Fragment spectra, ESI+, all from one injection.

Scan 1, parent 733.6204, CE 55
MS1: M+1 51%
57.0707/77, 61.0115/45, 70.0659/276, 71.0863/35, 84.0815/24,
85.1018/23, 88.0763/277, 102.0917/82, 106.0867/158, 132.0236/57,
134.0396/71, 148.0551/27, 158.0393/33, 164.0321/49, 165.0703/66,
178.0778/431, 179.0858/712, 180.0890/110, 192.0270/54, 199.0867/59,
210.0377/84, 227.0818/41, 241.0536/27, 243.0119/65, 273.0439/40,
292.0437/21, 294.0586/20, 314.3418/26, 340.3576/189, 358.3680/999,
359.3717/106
Small ions: 106.0867 C4H12NO2+, 102.0917 C5H12NO+, 88.0763 C4H10NO+, 70.0659 C4H8N+. Commonly read as 70.0659 (proline immonium), though other structures fit. No formula scored well. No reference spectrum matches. tR 9.0 min.

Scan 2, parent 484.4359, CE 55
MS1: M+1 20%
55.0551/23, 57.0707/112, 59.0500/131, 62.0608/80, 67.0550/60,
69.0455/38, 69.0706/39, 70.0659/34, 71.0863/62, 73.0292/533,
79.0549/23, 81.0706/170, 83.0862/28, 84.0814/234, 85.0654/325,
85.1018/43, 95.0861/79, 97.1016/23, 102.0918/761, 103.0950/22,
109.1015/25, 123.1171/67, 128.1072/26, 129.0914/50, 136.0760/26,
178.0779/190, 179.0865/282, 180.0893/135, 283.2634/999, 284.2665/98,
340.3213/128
Small ions: 123.1171 C9H15+, 102.0918 C5H12NO+, 95.0861 C7H11+, 85.0654 C5H9O+, 84.0814 C5H10N+, 81.0706 C6H9+, 73.0292 C3H5O2+, 71.0863 C5H11+. Commonly read as 84.0814 (lysine or pipecolate immonium), though other structures fit. No formula scored well. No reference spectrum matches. tR 9.2 min.

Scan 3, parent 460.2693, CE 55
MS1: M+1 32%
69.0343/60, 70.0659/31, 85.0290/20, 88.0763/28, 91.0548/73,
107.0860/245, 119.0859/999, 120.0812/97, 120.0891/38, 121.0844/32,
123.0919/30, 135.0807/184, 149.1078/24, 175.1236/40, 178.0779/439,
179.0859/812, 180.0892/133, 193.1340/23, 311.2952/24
Small ions: 135.0807 C9H11O+, 120.0812 C8H10N+, 119.0859 C9H11+, 107.0860 C8H11+, 91.0548 C7H7+. No formula scored well. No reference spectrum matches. tR 9.2 min.

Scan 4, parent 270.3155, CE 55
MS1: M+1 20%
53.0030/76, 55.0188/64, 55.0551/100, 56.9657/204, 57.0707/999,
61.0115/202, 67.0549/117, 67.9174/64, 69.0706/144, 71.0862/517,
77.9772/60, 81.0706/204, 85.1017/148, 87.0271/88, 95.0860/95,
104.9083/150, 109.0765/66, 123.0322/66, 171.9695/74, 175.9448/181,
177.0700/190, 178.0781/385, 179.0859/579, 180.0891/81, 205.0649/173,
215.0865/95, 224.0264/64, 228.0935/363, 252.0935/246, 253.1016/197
Likely formula C18H36 ([M+NH4]+, ion C18H40N+). Much of the strong signal is not assigned to this ion. tR 9.1 min.

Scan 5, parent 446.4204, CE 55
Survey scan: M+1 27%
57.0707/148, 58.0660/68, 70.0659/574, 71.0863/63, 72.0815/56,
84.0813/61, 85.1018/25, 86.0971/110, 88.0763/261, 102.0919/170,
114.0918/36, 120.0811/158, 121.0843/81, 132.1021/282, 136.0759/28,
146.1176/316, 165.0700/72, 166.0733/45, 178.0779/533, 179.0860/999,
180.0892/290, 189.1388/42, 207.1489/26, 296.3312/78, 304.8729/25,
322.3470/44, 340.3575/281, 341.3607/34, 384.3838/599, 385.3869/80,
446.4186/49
Best ion formula, uncertain: C26H56NO4+. tR 9.0 min.

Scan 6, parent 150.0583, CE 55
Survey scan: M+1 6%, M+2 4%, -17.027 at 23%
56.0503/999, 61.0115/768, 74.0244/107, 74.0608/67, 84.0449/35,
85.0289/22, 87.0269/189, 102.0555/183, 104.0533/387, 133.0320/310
[M+H]+ of C5H11NO2S, probably Methionine, CSCCC(N)C(=O)O. tR 9.2 min.
Peaks: 133.0320: C5H9O2S+ (loss of NH3); 104.0533: C4H10NS+ (loss of CH2O2); 102.0555: C4H8NO2+ (loss of CH4S); 87.0269: C4H7S+ (loss of CH5NO2); 74.0608: C3H8NO+ (loss of C2H4OS); 74.0244: C2H4NO2+ (loss of C3H8S); 61.0115: C2H5S+ (loss of C3H7NO2); 56.0503: C3H6N+ (loss of C2H6O2S)
Structure candidates for C5H11NO2S [M+H]+, most likely first: Methionine, CSCCC(N)C(=O)O, p=74%; something else, p=26%

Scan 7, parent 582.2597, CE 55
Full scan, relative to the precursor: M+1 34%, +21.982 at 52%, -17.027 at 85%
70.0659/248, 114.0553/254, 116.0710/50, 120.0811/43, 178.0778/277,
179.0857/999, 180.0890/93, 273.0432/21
Best ion formula, uncertain: C34H36N3O6+. tR 9.3 min.
Peaks: 179.0857: C14H11+; 178.0778: C14H10+•; 120.0811: C8H10N+; 116.0710: C5H10NO2+; 114.0553: C5H8NO2+; 70.0659: C4H8N+

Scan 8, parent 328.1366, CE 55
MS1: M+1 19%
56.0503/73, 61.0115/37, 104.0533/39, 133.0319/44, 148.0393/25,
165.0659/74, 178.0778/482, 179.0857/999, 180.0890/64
Best ion formula, uncertain: C19H20NO4+. What was isolated is the M+2 isotope of that ion. tR 9.2 min.

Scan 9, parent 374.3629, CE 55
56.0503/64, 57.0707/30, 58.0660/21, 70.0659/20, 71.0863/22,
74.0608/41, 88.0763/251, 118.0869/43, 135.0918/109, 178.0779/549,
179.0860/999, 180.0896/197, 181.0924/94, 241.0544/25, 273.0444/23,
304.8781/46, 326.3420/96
Best ion formula, uncertain: C22H48NO3+. The spectrum may be mixed. tR 9.2 min.

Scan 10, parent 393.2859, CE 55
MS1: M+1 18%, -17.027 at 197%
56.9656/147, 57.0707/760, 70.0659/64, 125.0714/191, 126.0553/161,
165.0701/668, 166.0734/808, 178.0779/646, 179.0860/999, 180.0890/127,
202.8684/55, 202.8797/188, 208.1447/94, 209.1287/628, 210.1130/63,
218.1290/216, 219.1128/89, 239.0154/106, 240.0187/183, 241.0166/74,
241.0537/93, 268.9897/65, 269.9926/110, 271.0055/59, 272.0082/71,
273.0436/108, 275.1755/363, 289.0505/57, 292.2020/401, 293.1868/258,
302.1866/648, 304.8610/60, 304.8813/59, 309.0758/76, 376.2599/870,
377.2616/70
Best ion formula, uncertain: C21H37N4O3+. This ion alone may not settle the call. tR 9.0 min.
Peaks: 293.1868: C16H25N2O3+ (loss of C5H12N2); 219.1128: C12H15N2O2+ (loss of C9H22N2O); 218.1290: C12H16N3O+ (loss of C9H21NO2); 210.1130: C11H16NO3+ (loss of C10H21N3); 209.1287: C11H17N2O2+ (loss of C10H20N2O); 208.1447: C11H18N3O+ (loss of C10H19NO2); 179.0860: C14H11+; 178.0779: C14H10+•; 165.0701: C13H9+; 126.0553: C6H8NO2+; 125.0714: C6H9N2O+; 70.0659: C4H8N+; 57.0707: C4H9+

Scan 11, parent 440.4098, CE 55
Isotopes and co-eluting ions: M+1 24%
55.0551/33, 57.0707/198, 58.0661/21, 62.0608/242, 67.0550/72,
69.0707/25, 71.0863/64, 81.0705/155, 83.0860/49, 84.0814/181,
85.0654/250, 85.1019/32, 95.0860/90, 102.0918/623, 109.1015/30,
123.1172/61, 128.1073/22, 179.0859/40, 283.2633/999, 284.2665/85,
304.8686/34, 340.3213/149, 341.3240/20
Likely formula C27H53NO3 ([M+H]+, ion C27H54NO3+). tR 9.2 min.
Peaks: 123.1172: C9H15+; 102.0918: C5H12NO+; 95.0860: C7H11+; 85.0654: C5H9O+; 84.0814: C5H10N+; 83.0860: C6H11+; 81.0705: C6H9+; 71.0863: C5H11+; 67.0550: C5H7+; 62.0608: C2H8NO+; 57.0707: C4H9+
Structure candidates for C27H53NO3 [M+H]+, most likely first: CCCCCCCCCCCCCCCC(=O)OCCN1C(C)(C)CC(O)CC1(C)C (in silico), p=20%; something else, p=80%

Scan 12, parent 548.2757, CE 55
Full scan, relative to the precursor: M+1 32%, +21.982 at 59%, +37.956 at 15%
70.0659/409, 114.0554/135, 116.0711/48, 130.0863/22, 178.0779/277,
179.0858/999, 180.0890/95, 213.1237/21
Best ion formula, uncertain: C31H38N3O6+. tR 9.1 min.
Peaks: 179.0858: C14H11+; 178.0779: C14H10+•; 116.0711: C5H10NO2+; 114.0554: C5H8NO2+; 70.0659: C4H8N+

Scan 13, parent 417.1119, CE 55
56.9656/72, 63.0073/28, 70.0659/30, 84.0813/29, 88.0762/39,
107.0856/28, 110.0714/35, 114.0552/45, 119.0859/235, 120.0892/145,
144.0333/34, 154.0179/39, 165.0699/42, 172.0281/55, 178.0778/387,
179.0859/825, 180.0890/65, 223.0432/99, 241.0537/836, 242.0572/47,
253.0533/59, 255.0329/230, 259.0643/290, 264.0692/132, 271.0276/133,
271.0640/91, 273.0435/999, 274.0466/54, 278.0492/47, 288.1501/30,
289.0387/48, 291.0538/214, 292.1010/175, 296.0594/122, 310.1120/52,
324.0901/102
Ranked ion formulas (unconfirmed): C20H21N2O6S+ (87% of fragment height). Top candidate: [M+H]+ of C20H20N2O6S. Under C20H21N2O6S+: fragment formulas: 292.1010 C15H18NO3S+, 278.0492 C13H12NO4S+, 273.0435 C11H13O6S+, 259.0643 C11H15O5S+, 255.0329 C11H11O5S+, 241.0537 C11H13O4S+, 223.0432 C11H11O3S+, 172.0281 C3H10NO5S+, 119.0859 C9H11+, 114.0552 C5H8NO2+. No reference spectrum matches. tR 9.0 min.

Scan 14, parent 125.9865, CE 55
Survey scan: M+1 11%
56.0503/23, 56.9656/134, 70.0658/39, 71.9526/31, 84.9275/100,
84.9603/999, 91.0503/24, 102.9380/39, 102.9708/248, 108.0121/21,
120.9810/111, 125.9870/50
Likely calcium adduct ion: CaC3H4NO2+. tR 9.1 min.

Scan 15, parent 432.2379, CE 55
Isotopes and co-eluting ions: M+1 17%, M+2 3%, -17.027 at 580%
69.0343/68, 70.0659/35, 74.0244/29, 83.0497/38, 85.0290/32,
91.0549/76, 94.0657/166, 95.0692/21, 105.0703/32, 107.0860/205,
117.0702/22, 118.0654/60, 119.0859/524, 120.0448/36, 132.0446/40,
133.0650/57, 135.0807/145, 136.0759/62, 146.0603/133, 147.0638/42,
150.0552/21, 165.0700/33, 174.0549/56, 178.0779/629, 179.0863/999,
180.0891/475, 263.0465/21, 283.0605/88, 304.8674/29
Best ion formula, uncertain: C24H34NO6+. tR 9.2 min.
Peaks: 179.0863: C14H11+; 178.0779: C14H10+•; 174.0549: C10H8NO2+; 135.0807: C9H11O+; 133.0650: C9H9O+; 119.0859: C9H11+; 107.0860: C8H11+; 91.0549: C7H7+; 69.0343: C4H5O+

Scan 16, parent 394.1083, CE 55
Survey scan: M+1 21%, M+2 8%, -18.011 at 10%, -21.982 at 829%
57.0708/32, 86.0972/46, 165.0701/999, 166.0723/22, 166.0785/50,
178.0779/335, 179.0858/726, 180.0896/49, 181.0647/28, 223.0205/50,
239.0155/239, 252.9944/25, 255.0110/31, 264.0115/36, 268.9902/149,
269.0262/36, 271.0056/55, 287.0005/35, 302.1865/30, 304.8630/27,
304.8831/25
Tentatively CSCCC(NC(=O)OCC1c2ccccc2-c2ccccc21)C(=O)O (C20H21NO4S, [M+Na]+). This ion alone may not settle the call. tR 9.2 min.
Peaks: 271.0056: C12H8NaO4S+ (loss of C8H13N); 239.0155: C12H8NaO2S+ (loss of C8H13NO2); 223.0205: C12H8NaOS+ (loss of C8H13NO3); 179.0858: C14H11+; 178.0779: C14H10+•; 165.0701: C13H9+; 86.0972: C5H12N+

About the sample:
Organism: Bacteroides fragilis
MS platform: Thermo Q-Exactive HF
Method: Fmoc-derivatization-LC-HRMS
Material: microbial cells
Time: 24 h
Strain: ATCC 25285
Treatment: 13C-labelled inulin tracer
Dataset: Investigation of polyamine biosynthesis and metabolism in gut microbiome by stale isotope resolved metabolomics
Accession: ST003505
